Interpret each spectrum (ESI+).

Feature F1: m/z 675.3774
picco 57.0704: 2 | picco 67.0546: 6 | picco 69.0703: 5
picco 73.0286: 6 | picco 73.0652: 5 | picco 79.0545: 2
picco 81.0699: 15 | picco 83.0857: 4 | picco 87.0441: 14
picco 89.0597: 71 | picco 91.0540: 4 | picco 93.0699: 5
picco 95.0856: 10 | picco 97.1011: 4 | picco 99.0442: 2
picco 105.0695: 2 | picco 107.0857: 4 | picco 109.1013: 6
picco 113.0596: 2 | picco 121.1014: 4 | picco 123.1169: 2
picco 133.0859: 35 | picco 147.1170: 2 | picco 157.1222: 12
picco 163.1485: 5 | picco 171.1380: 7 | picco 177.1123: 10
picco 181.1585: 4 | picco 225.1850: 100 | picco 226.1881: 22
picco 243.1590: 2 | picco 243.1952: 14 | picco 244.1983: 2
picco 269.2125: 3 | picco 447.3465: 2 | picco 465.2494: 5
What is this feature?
Best ion formula, uncertain: C28H60NaO16+. Another ion of the same compound would help confirm this. Confidence 0.52. RT = 297 s

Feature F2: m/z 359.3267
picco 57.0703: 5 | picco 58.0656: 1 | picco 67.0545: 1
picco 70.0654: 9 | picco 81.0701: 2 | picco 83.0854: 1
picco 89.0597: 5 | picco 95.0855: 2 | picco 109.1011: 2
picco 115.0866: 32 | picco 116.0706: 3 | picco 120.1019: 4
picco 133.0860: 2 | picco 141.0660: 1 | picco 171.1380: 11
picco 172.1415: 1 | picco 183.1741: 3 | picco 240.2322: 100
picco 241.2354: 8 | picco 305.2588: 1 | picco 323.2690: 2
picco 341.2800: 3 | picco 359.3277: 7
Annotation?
Best ion formula, uncertain: C20H43N2O3+. Confidence 0.73. RT = 317 s

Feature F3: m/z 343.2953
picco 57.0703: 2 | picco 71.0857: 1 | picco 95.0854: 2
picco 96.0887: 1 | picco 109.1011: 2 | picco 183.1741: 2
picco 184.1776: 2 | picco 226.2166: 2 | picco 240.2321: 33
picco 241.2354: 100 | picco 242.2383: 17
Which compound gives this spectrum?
Ion formula C19H39N2O3+; adduct and structure open. Much of the strong signal is not assigned to this ion. RT = 301 s

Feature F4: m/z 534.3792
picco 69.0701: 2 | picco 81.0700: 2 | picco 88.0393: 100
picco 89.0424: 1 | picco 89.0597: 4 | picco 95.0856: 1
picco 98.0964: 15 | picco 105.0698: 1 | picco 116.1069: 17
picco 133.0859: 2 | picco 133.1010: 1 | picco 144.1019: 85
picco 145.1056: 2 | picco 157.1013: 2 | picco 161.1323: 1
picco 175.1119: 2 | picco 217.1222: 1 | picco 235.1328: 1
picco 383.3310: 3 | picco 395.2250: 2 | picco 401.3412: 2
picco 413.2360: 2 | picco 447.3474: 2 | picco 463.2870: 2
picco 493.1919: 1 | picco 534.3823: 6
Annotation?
Best ion formula, uncertain: C31H52NO6+. Confidence 0.58. RT = 299 s

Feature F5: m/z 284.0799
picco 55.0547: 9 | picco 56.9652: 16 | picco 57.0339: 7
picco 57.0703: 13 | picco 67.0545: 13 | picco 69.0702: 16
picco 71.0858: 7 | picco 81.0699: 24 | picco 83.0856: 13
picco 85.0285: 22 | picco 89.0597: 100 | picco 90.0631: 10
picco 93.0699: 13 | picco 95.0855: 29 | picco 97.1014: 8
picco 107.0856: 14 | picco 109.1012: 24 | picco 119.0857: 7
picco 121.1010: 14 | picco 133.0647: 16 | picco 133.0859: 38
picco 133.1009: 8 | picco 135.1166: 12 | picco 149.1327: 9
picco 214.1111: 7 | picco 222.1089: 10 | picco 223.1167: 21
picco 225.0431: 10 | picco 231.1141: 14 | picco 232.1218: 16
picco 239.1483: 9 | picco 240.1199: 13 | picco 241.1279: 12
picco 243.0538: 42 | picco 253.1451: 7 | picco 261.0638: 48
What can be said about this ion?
By mass alone: 121.1010 C9H13+, 109.1012 C8H13+, 107.0856 C8H11+, 95.0855 C7H11+, 89.0597 C4H9O2+, 85.0285 C4H5O2+, 81.0699 C6H9+, 69.0702 C5H9+. Commonly read as 89.0597 (polyethylene glycol unit), though other structures fit. RT = 297 s

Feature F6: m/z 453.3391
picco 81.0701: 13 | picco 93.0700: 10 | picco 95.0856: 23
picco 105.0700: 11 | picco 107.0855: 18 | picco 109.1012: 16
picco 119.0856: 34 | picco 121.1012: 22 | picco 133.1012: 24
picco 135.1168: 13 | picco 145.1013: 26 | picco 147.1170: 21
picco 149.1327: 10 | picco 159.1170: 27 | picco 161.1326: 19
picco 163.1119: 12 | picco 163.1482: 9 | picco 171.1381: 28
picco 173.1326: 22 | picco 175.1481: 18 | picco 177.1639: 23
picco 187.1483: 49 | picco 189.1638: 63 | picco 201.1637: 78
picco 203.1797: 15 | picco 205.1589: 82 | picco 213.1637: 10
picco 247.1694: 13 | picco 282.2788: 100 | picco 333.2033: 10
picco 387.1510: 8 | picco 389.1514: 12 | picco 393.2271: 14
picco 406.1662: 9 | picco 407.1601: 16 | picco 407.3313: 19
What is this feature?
Ion formula C30H45O3+; adduct and structure open. Class: Prenol lipids. Confidence 1.00. RT = 333 s

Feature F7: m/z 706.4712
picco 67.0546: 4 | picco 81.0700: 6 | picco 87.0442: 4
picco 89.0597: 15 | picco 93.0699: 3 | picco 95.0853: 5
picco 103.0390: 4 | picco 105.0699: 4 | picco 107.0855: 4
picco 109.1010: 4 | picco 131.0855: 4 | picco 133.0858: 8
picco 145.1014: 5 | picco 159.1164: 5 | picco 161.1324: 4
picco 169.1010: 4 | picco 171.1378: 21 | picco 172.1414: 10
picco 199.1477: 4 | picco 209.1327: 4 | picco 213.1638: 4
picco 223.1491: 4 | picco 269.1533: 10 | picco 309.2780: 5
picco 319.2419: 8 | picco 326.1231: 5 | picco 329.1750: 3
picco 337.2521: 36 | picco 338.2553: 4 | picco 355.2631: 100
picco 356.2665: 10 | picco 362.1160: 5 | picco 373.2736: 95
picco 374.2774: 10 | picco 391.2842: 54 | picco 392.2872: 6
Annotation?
By mass alone: 159.1164 C12H15+, 145.1014 C11H13+, 89.0597 C4H9O2+, 81.0700 C6H9+. RT = 321 s

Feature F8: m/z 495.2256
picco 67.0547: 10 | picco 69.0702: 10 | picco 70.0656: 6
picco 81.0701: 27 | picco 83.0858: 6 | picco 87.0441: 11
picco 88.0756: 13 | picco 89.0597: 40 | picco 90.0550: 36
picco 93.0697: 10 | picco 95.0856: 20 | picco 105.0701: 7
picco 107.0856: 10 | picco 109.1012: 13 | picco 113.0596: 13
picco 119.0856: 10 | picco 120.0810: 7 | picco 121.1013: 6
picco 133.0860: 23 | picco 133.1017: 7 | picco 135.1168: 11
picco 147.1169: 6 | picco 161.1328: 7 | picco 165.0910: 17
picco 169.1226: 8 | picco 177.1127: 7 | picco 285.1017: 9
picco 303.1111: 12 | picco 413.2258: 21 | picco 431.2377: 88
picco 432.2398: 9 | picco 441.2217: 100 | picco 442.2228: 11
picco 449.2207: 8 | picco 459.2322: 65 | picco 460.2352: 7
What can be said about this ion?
By mass alone: 113.0596 C6H9O2+, 109.1012 C8H13+, 95.0856 C7H11+, 90.0550 C3H8NO2+, 89.0597 C4H9O2+, 88.0756 C4H10NO+, 87.0441 C4H7O2+, 81.0701 C6H9+. Commonly read as 89.0597 (polyethylene glycol unit), though other structures fit. RT = 292 s

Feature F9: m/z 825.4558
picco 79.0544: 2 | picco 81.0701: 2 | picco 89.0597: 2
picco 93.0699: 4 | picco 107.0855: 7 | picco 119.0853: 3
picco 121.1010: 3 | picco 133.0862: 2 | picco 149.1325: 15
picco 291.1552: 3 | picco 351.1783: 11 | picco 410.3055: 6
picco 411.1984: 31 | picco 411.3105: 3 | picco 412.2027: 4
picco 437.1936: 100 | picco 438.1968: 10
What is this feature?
By mass alone: 149.1325 C11H17+, 107.0855 C8H11+. RT = 329 s

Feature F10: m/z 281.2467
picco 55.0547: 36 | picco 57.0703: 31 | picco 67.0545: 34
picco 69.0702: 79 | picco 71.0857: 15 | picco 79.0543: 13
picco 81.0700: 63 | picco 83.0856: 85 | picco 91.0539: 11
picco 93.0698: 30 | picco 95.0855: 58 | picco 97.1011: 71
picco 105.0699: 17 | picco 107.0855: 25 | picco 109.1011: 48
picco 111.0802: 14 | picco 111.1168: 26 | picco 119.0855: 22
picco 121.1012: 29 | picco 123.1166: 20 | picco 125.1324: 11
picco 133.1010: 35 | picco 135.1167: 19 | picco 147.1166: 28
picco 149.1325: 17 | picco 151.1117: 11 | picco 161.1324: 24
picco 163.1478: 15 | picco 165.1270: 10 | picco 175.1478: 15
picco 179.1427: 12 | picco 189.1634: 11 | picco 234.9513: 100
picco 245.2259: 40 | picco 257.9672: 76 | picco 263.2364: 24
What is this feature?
Losses from the precursor: H2O to 263.2364, 2 H2O to 245.2259. Ion formula C18H33O2+; adduct and structure open. Class: Fatty Acyls. Confidence 1.00. RT = 306 s

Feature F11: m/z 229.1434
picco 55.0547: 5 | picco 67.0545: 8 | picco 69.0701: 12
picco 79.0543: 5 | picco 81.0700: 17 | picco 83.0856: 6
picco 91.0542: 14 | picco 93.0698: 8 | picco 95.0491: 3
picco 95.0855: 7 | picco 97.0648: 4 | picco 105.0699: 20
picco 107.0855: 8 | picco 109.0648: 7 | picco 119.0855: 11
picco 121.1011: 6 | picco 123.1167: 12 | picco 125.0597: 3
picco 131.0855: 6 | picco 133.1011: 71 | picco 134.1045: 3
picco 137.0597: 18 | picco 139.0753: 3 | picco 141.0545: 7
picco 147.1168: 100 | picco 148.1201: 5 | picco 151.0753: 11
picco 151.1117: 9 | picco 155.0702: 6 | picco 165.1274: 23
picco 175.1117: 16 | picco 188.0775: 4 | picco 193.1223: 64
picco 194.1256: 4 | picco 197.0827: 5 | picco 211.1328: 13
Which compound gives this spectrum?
Losses from the precursor: H2O to 211.1328, 2 H2O to 193.1223, 3 H2O to 175.1117, CH2O2 + H2O to 165.1274. Likely the lipid FA 12:2;O2 (C12H20O4, [M+H]+). Confidence 0.72. RT = 294 s

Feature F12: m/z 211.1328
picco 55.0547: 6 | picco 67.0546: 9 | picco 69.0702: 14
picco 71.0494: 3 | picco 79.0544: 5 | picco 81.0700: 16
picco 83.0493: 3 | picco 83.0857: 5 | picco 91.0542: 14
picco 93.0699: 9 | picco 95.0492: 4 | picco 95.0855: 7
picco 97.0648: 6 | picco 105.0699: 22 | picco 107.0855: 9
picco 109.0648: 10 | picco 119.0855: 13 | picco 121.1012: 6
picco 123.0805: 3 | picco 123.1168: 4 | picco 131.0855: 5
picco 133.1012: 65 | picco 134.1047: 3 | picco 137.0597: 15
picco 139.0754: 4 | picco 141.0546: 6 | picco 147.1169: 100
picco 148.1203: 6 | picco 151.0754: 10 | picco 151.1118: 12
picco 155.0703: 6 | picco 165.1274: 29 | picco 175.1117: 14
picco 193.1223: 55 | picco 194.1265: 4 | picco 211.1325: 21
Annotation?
Losses from the precursor: H2O to 193.1223, 2 H2O to 175.1117, CH2O2 to 165.1274, CH2O2 + H2O to 147.1169. [M+H]+ of C12H18O3, probably Jasmonic acid, CCC=CCC1C(=O)CCC1CC(=O)O. Confidence 0.80. RT = 294 s.
Chance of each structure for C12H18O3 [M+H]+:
Jasmonic acid, CCC=CCC1C(=O)CCC1CC(=O)O: 80%
not listed: 20%

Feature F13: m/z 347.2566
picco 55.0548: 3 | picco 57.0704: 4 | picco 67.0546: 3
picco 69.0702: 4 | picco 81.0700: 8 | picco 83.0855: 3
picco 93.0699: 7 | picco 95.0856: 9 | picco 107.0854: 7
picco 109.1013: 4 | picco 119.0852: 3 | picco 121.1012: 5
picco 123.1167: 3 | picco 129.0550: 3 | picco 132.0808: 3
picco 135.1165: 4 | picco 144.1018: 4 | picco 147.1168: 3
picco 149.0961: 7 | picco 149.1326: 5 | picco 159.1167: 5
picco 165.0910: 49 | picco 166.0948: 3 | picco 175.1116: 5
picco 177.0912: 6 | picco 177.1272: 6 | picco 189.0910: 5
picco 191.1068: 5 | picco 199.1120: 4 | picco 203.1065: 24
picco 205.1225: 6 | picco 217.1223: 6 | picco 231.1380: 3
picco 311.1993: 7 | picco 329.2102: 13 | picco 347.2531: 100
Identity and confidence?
By mass alone: 159.1167 C12H15+, 149.1326 C11H17+, 149.0961 C10H13O+, 121.1012 C9H13+, 107.0854 C8H11+, 95.0856 C7H11+, 93.0699 C7H9+, 81.0700 C6H9+. Candidate ion formulas, none certain: C22H35O3+, score 0.32. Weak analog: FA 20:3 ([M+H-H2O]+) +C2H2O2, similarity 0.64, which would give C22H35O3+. RT = 325 s

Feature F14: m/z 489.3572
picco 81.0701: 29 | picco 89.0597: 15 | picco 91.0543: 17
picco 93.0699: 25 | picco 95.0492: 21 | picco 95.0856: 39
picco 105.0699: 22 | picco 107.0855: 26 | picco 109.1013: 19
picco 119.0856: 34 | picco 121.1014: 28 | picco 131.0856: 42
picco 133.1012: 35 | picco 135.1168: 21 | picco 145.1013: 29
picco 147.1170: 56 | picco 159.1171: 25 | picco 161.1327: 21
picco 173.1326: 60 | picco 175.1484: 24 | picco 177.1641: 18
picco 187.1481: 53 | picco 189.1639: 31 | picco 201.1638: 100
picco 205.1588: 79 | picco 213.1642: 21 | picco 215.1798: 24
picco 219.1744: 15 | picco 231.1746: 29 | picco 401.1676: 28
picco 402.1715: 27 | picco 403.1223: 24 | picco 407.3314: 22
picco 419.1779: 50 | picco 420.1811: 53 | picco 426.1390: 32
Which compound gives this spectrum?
C30H49O5+; most likely C30H48O5 as [M+H]+. No structure assigned. Class: Prenol lipids. Confidence 0.93. RT = 334 s.
Chance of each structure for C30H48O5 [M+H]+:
euscaphic acid, CC1CCC2(C(=O)O)CCC3(C)C(=CCC4C5(C)CC(O)C(O)C(C)(C)C5CCC43C)C2C1(C)O: 11%
Asiatic Acid, CC1CCC2(C(=O)O)CCC3(C)C(=CCC4C5(C)CC(O)C(O)C(C)(CO)C5CCC43C)C2C1C: 9%
CC1CC(C(=O)O)C2CCC3(C)C(=CCC4C5(C)CC(O)C(O)C(C)(CO)C5CCC43C)C2C1C: 5%
CC1CCC2(C(=O)O)CCC3(C)C(=CCC4C5(C)CCC(O)(O)C(C)(CO)C5CCC43C)C2C1C: 3%
arjunic acid, CC1(C)CCC2(C(=O)O)CCC3(C)C(=CCC4C5(C)CC(O)C(O)C(C)(C)C5CCC43C)C2C1O: 3%
not listed: 69%

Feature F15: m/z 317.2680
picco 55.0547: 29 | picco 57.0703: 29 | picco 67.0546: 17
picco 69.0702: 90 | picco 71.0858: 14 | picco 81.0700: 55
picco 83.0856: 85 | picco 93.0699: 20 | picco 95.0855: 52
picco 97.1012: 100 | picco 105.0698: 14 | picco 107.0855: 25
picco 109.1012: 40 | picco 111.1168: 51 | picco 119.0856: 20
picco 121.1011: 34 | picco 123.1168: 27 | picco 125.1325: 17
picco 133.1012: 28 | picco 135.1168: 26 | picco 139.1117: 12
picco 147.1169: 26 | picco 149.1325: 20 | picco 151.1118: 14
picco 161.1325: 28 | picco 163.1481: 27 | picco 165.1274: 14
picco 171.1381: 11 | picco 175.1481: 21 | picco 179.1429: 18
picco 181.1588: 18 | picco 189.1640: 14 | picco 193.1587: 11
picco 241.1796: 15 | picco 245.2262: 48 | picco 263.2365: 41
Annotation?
Losses from the precursor: 3 H2O to 263.2365. [M+H]+ of C18H36O4; probably 9,10-Dihydroxystearic acid, CCCCCCCCC(O)C(O)CCCCCCCC(=O)O or a near isomer. Class: Fatty Acyls. Confidence 0.84. RT = 309 s

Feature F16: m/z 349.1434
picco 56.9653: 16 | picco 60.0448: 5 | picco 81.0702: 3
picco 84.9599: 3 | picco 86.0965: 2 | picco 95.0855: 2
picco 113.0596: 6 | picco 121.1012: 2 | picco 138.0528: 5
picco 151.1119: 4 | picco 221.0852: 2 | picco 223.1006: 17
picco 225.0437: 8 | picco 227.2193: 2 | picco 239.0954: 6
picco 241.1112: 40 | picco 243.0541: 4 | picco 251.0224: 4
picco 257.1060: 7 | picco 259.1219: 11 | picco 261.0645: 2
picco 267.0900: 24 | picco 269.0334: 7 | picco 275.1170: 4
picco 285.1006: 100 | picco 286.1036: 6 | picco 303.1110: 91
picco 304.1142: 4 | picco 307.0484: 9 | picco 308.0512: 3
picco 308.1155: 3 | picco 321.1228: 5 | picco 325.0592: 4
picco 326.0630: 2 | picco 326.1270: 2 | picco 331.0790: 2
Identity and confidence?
Best ion formula, uncertain: C17H26NaO4S+. Another ion of the same compound would help confirm this. Much of the strong signal is not assigned to this ion. RT = 292 s

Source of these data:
Species: Homo sapiens
Mass spectrometer: Q Exactive
Study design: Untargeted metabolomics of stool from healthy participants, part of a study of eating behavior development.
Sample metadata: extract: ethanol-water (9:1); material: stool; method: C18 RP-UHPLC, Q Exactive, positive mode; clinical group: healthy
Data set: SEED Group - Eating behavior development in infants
Keywords: Metabolomics
